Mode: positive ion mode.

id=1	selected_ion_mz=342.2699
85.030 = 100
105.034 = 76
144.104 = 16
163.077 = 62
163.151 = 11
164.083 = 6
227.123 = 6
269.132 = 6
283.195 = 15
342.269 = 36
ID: Losses from the precursor: C3H9N to 283.195. Low-mass fragments fit 144.104 C7H14NO2+, 85.030 C4H5O2+. Formula: undetermined. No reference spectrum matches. Elutes at 5.3 min.

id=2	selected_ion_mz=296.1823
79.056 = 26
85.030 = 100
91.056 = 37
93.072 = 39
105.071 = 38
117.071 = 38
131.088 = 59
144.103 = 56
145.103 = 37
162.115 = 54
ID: Low-mass fragments fit 85.030 C4H5O2+. Formula: undetermined. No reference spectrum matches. Elutes at 5.4 min.

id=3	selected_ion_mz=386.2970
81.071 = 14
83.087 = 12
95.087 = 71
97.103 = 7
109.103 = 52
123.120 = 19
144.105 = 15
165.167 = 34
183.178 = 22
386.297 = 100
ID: Low-mass fragments fit 109.103 C8H13+, 95.087 C7H11+, 83.087 C6H11+, 81.071 C6H9+. Formula: undetermined. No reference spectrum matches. Elutes at 5.5 min.

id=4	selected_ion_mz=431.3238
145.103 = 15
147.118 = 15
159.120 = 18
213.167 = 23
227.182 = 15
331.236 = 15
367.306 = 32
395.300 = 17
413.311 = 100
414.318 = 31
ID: Losses from the precursor: H2O to 413.311, 2 H2O to 395.300, CH2O2 + H2O to 367.306. Formula: undetermined. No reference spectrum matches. Elutes at 5.5 min.

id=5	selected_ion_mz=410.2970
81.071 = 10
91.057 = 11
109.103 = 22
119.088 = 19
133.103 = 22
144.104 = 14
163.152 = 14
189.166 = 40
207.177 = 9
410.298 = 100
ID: Low-mass fragments fit 81.071 C6H9+. Formula: undetermined. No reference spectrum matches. Elutes at 5.6 min.

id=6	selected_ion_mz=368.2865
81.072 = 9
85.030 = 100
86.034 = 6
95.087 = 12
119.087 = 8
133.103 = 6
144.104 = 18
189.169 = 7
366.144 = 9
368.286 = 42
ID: Low-mass fragments fit 95.087 C7H11+, 85.030 C4H5O2+, 81.072 C6H9+. Formula: undetermined. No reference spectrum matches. Elutes at 5.7 min.

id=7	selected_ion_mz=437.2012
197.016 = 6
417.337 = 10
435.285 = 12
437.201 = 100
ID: Tentative composition C23H30N2NaO5+. Another ion of the same compound would help confirm this. Elutes at 5.8 min.

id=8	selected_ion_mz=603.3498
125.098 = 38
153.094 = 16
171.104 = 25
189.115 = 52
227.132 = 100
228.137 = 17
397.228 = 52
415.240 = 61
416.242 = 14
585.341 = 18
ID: Losses from the precursor: H2O to 585.341. Low-mass fragments fit 125.098 C8H13O+. Formula: undetermined. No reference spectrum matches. Elutes at 5.8 min.

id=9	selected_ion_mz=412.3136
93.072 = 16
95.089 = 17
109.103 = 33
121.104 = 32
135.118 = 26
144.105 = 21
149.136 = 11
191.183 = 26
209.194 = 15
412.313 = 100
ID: Low-mass fragments fit 135.118 C10H15+, 93.072 C7H9+. Formula: undetermined. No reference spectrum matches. Elutes at 6.0 min.

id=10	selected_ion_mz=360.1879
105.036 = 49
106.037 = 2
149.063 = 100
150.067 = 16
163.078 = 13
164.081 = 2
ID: Tentative composition C13H30NO10+. This spectrum alone may not be enough to confirm it. Much of the strong signal is not assigned to this ion. Elutes at 6.0 min.

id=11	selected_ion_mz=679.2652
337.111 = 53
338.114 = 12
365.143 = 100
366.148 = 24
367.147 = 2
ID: Candidate ion formulas, none certain: C33H43O15+ (score 0.20, explains 100%). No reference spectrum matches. Elutes at 6.1 min.

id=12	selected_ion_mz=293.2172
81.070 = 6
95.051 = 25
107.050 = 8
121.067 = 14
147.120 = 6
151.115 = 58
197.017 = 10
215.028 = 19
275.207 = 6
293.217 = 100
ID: Losses from the precursor: H2O to 275.207. Formula: undetermined. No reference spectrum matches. Elutes at 6.3 min.

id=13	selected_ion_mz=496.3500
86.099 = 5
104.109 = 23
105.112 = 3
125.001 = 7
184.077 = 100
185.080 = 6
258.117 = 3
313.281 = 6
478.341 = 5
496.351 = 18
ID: Low-mass fragments fit 104.109 C5H14NO+. Possible markers: 104.109 (choline). Formula: undetermined. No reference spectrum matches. Elutes at 6.5 min.

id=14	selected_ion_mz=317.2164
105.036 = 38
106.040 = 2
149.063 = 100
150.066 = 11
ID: Candidate ion formulas, none certain: C17H33O3S+ (score 0.08, explains 95%). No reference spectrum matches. Elutes at 6.8 min.

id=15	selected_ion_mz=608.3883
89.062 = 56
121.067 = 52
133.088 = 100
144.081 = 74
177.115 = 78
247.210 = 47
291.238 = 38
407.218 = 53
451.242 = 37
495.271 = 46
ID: Tentative composition C26H58NO14+. This scan alone may not settle the call. Elutes at 6.9 min.

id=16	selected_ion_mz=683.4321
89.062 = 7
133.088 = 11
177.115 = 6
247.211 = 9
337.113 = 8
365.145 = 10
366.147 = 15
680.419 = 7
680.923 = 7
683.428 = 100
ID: Tentative composition C35H64NaO11+. This scan alone may not settle the call. Elutes at 7.0 min.

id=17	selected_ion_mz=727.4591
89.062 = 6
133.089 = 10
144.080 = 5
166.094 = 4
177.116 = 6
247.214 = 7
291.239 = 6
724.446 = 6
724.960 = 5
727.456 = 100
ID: Tentative composition C37H68NaO12+. Another ion of the same compound would help confirm this. Elutes at 7.0 min.

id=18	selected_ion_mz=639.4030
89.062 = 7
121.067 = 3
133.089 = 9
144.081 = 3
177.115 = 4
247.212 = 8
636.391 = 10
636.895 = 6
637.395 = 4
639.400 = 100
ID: Formula: undetermined. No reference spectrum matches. Elutes at 7.0 min.

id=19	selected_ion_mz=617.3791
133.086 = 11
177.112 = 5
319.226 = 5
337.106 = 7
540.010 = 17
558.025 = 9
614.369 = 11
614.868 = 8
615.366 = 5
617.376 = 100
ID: Formula: undetermined. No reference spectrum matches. Elutes at 7.0 min.

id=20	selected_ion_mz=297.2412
79.056 = 12
81.070 = 12 = C6H9+
95.085 = 30 = C7H11+
109.101 = 14 = C8H13+
135.114 = 8
169.157 = 25
183.137 = 100 = C11H19O2+
197.016 = 8
215.019 = 19
251.240 = 17 = C17H31O+ (CH2O2 lost)
ID: C18H33O3+; most likely C18H32O3 as [M+H]+. No structure assigned. Elutes at 7.1 min.

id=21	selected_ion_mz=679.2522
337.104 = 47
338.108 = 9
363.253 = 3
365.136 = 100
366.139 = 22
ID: Candidate ion formulas, none certain: C40H39O10+ (score 0.16, explains 97%). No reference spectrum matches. Elutes at 7.1 min.

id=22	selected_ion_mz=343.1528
105.034 = 85 = C7H5O+
106.037 = 13
163.076 = 100 = C10H11O2+
164.077 = 8
167.023 = 3
215.021 = 4
303.185 = 6
341.259 = 5
ID: Tentatively Di(propylene glycol) dibenzoate, CC(COCC(C)OC(=O)c1ccccc1)OC(=O)c1ccccc1 (C20H22O5, [M+H]+). Class: Benzene and substituted derivatives. Elutes at 7.1 min.
Chance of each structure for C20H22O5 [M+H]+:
  Di(propylene glycol) dibenzoate, CC(COCC(C)OC(=O)c1ccccc1)OC(=O)c1ccccc1 60%
  2-(2-benzoyloxypropoxy)propyl benzoate, CC(COC(=O)c1ccccc1)OCC(C)OC(=O)c1ccccc1 11%
  3-(3-benzoyloxypropoxy)propyl benzoate, O=C(OCCCOCCCOC(=O)c1ccccc1)c1ccccc1 10%
  2-(1-benzoyloxypropan-2-yloxy)propyl benzoate, CC(COC(=O)c1ccccc1)OC(C)COC(=O)c1ccccc1 9%
  none of these 10%

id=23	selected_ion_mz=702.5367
89.058 = 35 = C4H9O2+
133.085 = 100 = C6H13O3+
177.111 = 60 = C8H17O4+
221.133 = 18 = C17H17+
337.103 = 17
365.135 = 63
389.048 = 17
407.055 = 50
409.061 = 16
702.542 = 34 = precursor
ID: Tentative composition C35H76NO12+. Elutes at 7.3 min.
Chance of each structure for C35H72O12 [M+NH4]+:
  CCCCCCCCCCCCCOCCOCCOCCOCCOCCOCCOCCOCCOCCOCCOCCO 34%
  CC(C)CCCCCCCCCCOCCOCCOCCOCCOCCOCCOCCOCCOCCOCCOCCO 4%
  none of these 62%

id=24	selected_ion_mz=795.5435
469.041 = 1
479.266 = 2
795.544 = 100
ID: Tentative composition C39H80NaO14+. Another ion of the same compound would help confirm this. Elutes at 7.3 min.

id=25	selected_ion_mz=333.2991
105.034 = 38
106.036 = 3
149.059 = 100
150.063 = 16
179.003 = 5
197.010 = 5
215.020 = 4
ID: Composition C19H41O4+; not identified further. This scan alone may not settle the call. Elutes at 7.4 min.

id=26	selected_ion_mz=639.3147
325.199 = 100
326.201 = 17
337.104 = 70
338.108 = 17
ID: Candidate ion formulas, none certain: C36H47O10+ (score 0.11, explains 93%). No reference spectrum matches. Elutes at 7.5 min.

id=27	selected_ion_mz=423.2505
134.983 = 9 = C3H4O4P+
152.994 = 41 = C3H6O5P+
162.979 = 32 = C4H4O5P+
180.989 = 100 = C4H6O6P+
181.992 = 5
199.000 = 15 = C4H8O7P+
237.052 = 5 = C8H14O6P+
ID: Tentatively dibutyl 2-dibutoxyphosphorylbutanedioate, CCCCOC(=O)CC(C(=O)OCCCC)P(=O)(OCCCC)OCCCC (C20H39O7P, [M+H]+). This scan alone may not settle the call. Elutes at 7.5 min.
Chance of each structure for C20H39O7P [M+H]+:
  dibutyl 2-dibutoxyphosphorylbutanedioate, CCCCOC(=O)CC(C(=O)OCCCC)P(=O)(OCCCC)OCCCC 58%
  none of these 42%

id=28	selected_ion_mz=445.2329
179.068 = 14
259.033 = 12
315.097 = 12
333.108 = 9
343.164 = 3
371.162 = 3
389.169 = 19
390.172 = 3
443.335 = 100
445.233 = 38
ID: Tentative composition C20H39NaO7P+. Elutes at 7.5 min.

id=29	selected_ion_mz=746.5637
89.060 = 65 = C4H9O2+
133.085 = 100 = C6H13O3+
177.111 = 64 = C8H17O4+
183.211 = 30 = C13H27+
389.043 = 17
407.057 = 40
409.051 = 21
547.333 = 21 = C24H51O13+
729.535 = 22 = C37H77O13+ (NH3 lost)
746.565 = 43 = precursor
ID: C37H80NO13+; most likely C37H76O13 as [M+NH4]+. No structure assigned. Elutes at 7.5 min.
Chance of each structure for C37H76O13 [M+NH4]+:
  CCCCCCCCCCCCCOCCOCCOCCOCCOCCOCCOCCOCCOCCOCCOCCOCCO 29%
  CC(C)CCCCCCCCCCOCCOCCOCCOCCOCCOCCOCCOCCOCCOCCOCCOCCO 4%
  none of these 67%

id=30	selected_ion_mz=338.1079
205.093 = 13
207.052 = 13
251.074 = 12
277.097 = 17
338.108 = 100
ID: Tentative composition C18H18NaO5+. The selected precursor is its M+1 isotope peak. Elutes at 7.6 min.

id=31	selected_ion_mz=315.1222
105.033 = 37 = C7H5O+ benzoyl
149.059 = 100 = C9H9O2+
150.062 = 7
ID: [M+H]+ of C18H18O5, probably Diethylene glycol dibenzoate, O=C(OCCOCCOC(=O)c1ccccc1)c1ccccc1. This scan alone may not settle the call. Elutes at 7.7 min.
Chance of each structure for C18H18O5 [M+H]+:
  Diethylene glycol dibenzoate, O=C(OCCOCCOC(=O)c1ccccc1)c1ccccc1 83%
  none of these 17%

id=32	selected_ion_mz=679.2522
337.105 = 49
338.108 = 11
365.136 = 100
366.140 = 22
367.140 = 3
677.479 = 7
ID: Candidate ion formulas, none certain: C40H39O10+ (score 0.15, explains 88%). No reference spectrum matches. Elutes at 7.8 min.

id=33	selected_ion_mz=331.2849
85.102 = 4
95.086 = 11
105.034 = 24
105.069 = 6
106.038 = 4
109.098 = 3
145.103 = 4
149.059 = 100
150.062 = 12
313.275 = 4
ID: Composition C19H39O4+; not identified further. Elutes at 8.0 min.

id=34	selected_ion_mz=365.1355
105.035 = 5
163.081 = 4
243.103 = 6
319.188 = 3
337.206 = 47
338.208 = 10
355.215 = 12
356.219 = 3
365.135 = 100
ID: Composition C20H22NaO5+; not identified further. This scan alone may not settle the call. Elutes at 8.1 min.

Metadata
Species: Homo sapiens
Instrument: maXis
Preparation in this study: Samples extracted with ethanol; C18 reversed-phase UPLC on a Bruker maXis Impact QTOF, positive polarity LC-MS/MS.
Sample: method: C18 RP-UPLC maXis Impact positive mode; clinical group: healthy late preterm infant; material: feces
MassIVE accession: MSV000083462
